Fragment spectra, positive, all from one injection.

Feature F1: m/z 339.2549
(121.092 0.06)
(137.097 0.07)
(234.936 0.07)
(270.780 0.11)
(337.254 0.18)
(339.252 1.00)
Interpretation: Tentative composition C20H35O4+. This scan alone may not settle the call. tR 423 s.

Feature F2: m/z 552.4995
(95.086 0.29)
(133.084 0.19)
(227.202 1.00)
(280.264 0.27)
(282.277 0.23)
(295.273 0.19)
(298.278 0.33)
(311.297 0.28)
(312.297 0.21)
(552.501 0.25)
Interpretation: Tentative composition C34H66NO4+. tR 515 s.

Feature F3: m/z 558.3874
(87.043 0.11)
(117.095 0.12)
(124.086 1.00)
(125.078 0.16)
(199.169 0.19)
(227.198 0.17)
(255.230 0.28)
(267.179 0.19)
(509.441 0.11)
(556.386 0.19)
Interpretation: Small ions: 124.086 C6H10N3+, 87.043 C4H7O2+. tR 543 s.

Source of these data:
Source: Homo sapiens
MS platform: maXis
Study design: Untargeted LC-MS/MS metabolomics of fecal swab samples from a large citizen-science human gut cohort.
Material: feces
Clinical group: unhealthy (not otherwise specified)
Extract: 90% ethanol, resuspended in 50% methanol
Data set: AmericanGut3K dataset
